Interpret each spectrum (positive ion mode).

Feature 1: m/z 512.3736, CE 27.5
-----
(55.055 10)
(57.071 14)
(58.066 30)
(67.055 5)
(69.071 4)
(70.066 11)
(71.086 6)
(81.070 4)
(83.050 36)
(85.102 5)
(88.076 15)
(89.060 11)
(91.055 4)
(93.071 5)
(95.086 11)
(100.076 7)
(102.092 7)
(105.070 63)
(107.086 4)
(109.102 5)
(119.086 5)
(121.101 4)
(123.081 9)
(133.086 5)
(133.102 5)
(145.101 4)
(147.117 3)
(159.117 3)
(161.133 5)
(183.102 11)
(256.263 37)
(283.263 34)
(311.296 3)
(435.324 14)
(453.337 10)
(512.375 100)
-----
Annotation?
Tentative composition C32H50NO4+.
Peak assignments: 55.055 C4H7+; 57.071 C4H9+; 67.055 C5H7+; 69.071 C5H9+; 71.086 C5H11+; 81.070 C6H9+; 83.050 C5H7O+; 85.102 C6H13+; 91.055 C7H7+; 93.071 C7H9+; 95.086 C7H11+; 105.070 C8H9+; 107.086 C8H11+; 109.102 C8H13+; 119.086 C9H11+; 121.101 C9H13+; 123.081 C8H11O+; 133.102 C10H13+; 145.101 C11H13+; 147.117 C11H15+; 159.117 C12H15+; 161.133 C12H17+; 183.102 C10H15O3+; 256.263 C16H34NO+; 283.263 C18H35O2+; 311.296 C20H39O2+; 453.337 C30H45O3+ loss of C2H5NO; 512.375 C32H50NO4+ (precursor)

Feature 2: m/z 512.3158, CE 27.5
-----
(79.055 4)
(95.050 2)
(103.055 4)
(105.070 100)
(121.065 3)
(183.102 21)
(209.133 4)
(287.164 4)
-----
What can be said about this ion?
Tentative composition C34H42NO3+.
Peak assignments: 79.055 C6H7+; 105.070 C8H9+; 183.102 C10H15O3+

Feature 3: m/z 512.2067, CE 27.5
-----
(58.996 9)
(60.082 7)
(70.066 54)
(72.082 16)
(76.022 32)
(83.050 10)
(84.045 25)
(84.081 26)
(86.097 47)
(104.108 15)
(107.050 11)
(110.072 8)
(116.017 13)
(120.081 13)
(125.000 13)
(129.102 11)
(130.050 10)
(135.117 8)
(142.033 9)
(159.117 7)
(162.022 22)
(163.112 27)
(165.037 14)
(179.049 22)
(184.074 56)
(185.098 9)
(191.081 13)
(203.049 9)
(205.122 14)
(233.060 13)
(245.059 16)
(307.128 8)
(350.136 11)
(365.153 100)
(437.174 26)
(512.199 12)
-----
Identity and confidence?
Fragments with one fitting formula: 163.112 C11H15O+, 159.117 C12H15+, 135.117 C10H15+, 130.050 C5H8NO3+, 129.102 C6H13N2O+, 120.081 C8H10N+, 110.072 C5H8N3+, 107.050 C7H7O+, 104.108 C5H14NO+, 86.097 C5H12N+, 84.081 C5H10N+, 84.045 C4H6NO+.

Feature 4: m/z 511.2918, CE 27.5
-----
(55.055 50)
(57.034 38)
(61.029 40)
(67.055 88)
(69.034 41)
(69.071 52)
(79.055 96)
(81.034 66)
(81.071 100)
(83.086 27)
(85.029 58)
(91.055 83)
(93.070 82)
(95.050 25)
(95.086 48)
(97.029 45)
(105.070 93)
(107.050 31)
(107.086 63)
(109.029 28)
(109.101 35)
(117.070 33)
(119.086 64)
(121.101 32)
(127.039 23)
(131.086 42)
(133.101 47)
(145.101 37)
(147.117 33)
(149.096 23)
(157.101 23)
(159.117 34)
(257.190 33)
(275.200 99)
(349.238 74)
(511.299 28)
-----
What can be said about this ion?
Tentative composition C27H43O9+.
Peak assignments: 55.055 C4H7+; 57.034 C3H5O+; 61.029 C2H5O2+; 67.055 C5H7+; 69.034 C4H5O+; 69.071 C5H9+; 79.055 C6H7+; 81.034 C5H5O+; 81.071 C6H9+; 83.086 C6H11+; 85.029 C4H5O2+; 91.055 C7H7+; 93.070 C7H9+; 95.050 C6H7O+; 95.086 C7H11+; 97.029 C5H5O2+; 105.070 C8H9+; 107.050 C7H7O+; 107.086 C8H11+; 109.029 C6H5O2+; 109.101 C8H13+; 117.070 C9H9+; 119.086 C9H11+; 121.101 C9H13+; 127.039 C6H7O3+; 131.086 C10H11+; 133.101 C10H13+; 145.101 C11H13+; 147.117 C11H15+; 149.096 C10H13O+; 157.101 C12H13+; 159.117 C12H15+; 257.190 C18H25O+; 349.238 C21H33O4+

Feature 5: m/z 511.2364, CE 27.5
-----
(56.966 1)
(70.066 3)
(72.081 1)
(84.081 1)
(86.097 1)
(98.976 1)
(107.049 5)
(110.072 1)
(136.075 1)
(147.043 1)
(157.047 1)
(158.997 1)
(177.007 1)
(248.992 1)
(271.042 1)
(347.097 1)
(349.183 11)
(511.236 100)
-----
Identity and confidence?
Fragments with one fitting formula: 110.072 C5H8N3+, 107.049 C7H7O+, 86.097 C5H12N+, 84.081 C5H10N+, 72.081 C4H10N+.

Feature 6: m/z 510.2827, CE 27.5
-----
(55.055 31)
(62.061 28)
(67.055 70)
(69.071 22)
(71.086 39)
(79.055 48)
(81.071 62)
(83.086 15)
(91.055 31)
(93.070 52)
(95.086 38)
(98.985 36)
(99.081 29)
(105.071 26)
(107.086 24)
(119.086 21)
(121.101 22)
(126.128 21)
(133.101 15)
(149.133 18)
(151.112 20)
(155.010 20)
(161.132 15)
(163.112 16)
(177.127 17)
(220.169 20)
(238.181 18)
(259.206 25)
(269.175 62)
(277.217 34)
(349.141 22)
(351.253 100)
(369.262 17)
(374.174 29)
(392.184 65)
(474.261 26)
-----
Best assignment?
Fragments with one fitting formula: 163.112 C11H15O+, 151.112 C10H15O+, 149.133 C11H17+, 133.101 C10H13+, 126.128 C8H16N+, 121.101 C9H13+, 119.086 C9H11+, 107.086 C8H11+, 105.071 C8H9+, 99.081 C6H11O+, 95.086 C7H11+, 93.070 C7H9+, 91.055 C7H7+, 83.086 C6H11+, 81.071 C6H9+, 79.055 C6H7+, 69.071 C5H9+.

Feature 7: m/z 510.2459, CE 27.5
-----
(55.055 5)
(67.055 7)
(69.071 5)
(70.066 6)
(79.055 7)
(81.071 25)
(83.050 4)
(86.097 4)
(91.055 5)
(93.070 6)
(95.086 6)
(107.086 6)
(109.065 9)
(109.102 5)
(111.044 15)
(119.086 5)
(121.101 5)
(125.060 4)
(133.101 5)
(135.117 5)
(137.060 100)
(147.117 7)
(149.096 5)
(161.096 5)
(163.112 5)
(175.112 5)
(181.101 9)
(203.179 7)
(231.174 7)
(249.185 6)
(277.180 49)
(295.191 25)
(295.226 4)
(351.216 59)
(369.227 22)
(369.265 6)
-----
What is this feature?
Fragments with one fitting formula: 163.112 C11H15O+, 149.096 C10H13O+, 147.117 C11H15+, 119.086 C9H11+, 111.044 C6H7O2+, 109.065 C7H9O+, 107.086 C8H11+, 95.086 C7H11+, 93.070 C7H9+, 81.071 C6H9+, 79.055 C6H7+. Candidate ion formulas, none certain: C27H37NNaO7+ 0.25.

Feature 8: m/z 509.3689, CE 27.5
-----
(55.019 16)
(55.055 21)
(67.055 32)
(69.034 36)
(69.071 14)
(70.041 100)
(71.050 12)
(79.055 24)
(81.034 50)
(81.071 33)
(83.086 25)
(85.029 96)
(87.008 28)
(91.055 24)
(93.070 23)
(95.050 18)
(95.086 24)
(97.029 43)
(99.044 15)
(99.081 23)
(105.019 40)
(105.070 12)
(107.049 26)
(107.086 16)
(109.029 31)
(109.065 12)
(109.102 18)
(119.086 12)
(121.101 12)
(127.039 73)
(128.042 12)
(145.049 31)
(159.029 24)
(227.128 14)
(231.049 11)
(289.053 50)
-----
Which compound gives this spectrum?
Fragments with one fitting formula: 127.039 C6H7O3+, 121.101 C9H13+, 119.086 C9H11+, 109.102 C8H13+, 109.065 C7H9O+, 109.029 C6H5O2+, 107.086 C8H11+, 107.049 C7H7O+, 105.070 C8H9+, 105.019 C3H5O4+, 99.081 C6H11O+, 99.044 C5H7O2+, 97.029 C5H5O2+, 95.086 C7H11+, 95.050 C6H7O+, 93.070 C7H9+, 91.055 C7H7+, 87.008 C3H3O3+, 85.029 C4H5O2+, 83.086 C6H11+, 81.071 C6H9+, 81.034 C5H5O+, 79.055 C6H7+.

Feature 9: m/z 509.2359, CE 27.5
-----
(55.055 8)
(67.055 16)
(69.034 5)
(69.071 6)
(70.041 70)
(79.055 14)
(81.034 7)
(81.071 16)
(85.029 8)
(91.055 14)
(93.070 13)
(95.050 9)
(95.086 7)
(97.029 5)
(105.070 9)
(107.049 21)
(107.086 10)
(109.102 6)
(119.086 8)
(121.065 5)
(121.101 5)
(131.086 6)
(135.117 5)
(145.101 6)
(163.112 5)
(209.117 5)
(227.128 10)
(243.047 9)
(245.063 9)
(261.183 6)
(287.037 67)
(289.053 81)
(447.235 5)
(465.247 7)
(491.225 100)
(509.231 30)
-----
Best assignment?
Tentative composition C24H38NaO10+. This spectrum alone may not be enough to confirm it.
Peak assignments: 55.055 C4H7+; 67.055 C5H7+; 69.034 C4H5O+; 69.071 C5H9+; 79.055 C6H7+; 81.034 C5H5O+; 81.071 C6H9+; 85.029 C4H5O2+; 91.055 C7H7+; 93.070 C7H9+; 95.050 C6H7O+; 95.086 C7H11+; 97.029 C5H5O2+; 105.070 C8H9+; 107.049 C7H7O+; 107.086 C8H11+; 109.102 C8H13+; 119.086 C9H11+; 121.065 C8H9O+; 121.101 C9H13+; 131.086 C10H11+; 135.117 C10H15+; 145.101 C11H13+; 163.112 C11H15O+; 209.117 C12H17O3+; 227.128 C12H19O4+; 261.183 C15H26NaO2+; 289.053 C9H14NaO9+; 447.235 C23H36NaO7+ loss of CH2O3; 465.247 C23H38NaO8+ loss of CO2; 509.231 C24H38NaO10+ (precursor)

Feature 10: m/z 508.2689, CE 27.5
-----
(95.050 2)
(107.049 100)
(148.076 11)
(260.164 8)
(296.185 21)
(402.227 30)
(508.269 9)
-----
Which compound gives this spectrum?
Tentative composition C30H38NO6+.
Peak assignments: 107.049 C7H7O+; 148.076 C9H10NO+; 260.164 C16H22NO2+; 508.269 C30H38NO6+ (precursor)

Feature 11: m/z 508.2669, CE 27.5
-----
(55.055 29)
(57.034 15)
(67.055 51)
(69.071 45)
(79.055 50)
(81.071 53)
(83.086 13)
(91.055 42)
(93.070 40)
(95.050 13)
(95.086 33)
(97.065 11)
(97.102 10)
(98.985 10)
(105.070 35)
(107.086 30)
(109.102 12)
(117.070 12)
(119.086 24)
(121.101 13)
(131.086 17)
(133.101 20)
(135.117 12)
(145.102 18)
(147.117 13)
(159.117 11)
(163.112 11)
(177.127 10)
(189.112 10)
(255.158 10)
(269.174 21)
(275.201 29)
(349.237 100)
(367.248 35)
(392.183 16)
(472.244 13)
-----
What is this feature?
Precursor loses C2H8NO4P to 367.248. Fragments with one fitting formula: 159.117 C12H15+, 147.117 C11H15+, 145.102 C11H13+, 135.117 C10H15+, 133.101 C10H13+, 131.086 C10H11+, 121.101 C9H13+, 119.086 C9H11+, 117.070 C9H9+, 109.102 C8H13+, 107.086 C8H11+, 105.070 C8H9+, 97.102 C7H13+, 97.065 C6H9O+, 95.086 C7H11+, 95.050 C6H7O+, 93.070 C7H9+, 91.055 C7H7+, 83.086 C6H11+, 81.071 C6H9+, 79.055 C6H7+.

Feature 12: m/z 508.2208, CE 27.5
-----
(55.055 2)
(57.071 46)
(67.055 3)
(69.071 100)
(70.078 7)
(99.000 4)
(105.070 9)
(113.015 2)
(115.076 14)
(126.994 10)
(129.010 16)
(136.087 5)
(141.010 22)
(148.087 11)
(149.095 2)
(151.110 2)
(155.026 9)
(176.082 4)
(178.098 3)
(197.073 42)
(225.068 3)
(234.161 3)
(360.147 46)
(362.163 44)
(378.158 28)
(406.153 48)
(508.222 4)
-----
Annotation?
Fragments with one fitting formula: 115.076 C6H11O2+, 105.070 C8H9+.

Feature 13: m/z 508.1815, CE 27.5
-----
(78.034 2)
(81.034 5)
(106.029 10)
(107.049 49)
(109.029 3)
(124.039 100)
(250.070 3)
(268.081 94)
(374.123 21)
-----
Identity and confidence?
C24H30NO11+; most likely C24H29NO11 as [M+H]+. No structure assigned. Class: Organooxygen compounds.
Peak assignments: 81.034 C5H5O+; 106.029 C6H4NO+; 107.049 C7H7O+; 124.039 C6H6NO2+; 268.081 C12H14NO6+; 374.123 C16H22O10+•

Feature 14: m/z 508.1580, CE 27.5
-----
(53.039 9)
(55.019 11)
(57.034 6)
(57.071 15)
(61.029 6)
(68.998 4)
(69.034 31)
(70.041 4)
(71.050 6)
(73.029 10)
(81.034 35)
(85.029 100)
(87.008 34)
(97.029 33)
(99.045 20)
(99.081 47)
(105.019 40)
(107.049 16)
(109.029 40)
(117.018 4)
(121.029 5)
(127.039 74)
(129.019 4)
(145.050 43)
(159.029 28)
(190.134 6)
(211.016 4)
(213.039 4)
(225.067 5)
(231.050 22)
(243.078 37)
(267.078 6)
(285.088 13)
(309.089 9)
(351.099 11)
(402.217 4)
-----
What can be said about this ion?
Fragments with one fitting formula: 127.039 C6H7O3+, 109.029 C6H5O2+, 107.049 C7H7O+, 105.019 C3H5O4+, 99.081 C6H11O+, 99.045 C5H7O2+, 97.029 C5H5O2+, 87.008 C3H3O3+, 85.029 C4H5O2+, 81.034 C5H5O+, 73.029 C3H5O2+. Candidate ion formulas, none certain: C25H27NNaO9+ 0.34; C19H30N3O11S+ 0.09.

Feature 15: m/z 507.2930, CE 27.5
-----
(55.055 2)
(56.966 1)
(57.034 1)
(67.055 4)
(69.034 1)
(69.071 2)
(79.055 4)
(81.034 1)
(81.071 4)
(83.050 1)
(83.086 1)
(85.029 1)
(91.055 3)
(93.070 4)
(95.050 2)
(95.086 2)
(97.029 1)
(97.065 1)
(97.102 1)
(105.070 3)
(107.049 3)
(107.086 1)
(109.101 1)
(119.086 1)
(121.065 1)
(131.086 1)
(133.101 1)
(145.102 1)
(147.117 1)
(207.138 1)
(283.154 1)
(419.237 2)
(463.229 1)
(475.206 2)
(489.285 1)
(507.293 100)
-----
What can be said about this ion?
Precursor loses H2O to 489.285. Fragments with one fitting formula: 147.117 C11H15+, 145.102 C11H13+, 133.101 C10H13+, 131.086 C10H11+, 121.065 C8H9O+, 119.086 C9H11+, 109.101 C8H13+, 107.086 C8H11+, 107.049 C7H7O+, 105.070 C8H9+, 97.102 C7H13+, 97.065 C6H9O+, 97.029 C5H5O2+, 95.086 C7H11+, 95.050 C6H7O+, 93.070 C7H9+, 91.055 C7H7+, 85.029 C4H5O2+, 83.086 C6H11+, 83.050 C5H7O+, 81.071 C6H9+, 81.034 C5H5O+, 79.055 C6H7+.

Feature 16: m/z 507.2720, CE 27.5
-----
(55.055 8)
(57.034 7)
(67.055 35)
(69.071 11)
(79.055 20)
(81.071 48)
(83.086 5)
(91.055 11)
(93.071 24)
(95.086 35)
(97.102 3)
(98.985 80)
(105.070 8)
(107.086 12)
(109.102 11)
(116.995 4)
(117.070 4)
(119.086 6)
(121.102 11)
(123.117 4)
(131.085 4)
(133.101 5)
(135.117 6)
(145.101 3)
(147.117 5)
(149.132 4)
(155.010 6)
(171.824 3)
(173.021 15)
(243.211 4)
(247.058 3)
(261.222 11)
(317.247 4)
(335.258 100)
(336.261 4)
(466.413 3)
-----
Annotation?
Likely the lipid LPG 18:3 (C24H43O9P, [M+H]+).
Peak assignments: 55.055 C4H7+; 57.034 C3H5O+; 67.055 C5H7+; 69.071 C5H9+; 79.055 C6H7+; 81.071 C6H9+; 83.086 C6H11+; 91.055 C7H7+; 93.071 C7H9+; 95.086 C7H11+; 98.985 H4O4P+; 105.070 C8H9+; 107.086 C8H11+; 109.102 C8H13+; 119.086 C9H11+; 121.102 C9H13+; 133.101 C10H13+; 135.117 C10H15+; 147.117 C11H15+; 155.010 C3H8O5P+; 173.021 C3H10O6P+; 261.222 C18H29O+; 317.247 C21H33O2+; 335.258 C21H35O3+

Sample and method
Study organism: Cucurbita moschata
Acquired on: Q Exactive
Dataset: Reference metabolome of Cucurbita moschata, several tissues, redundant spectra removed
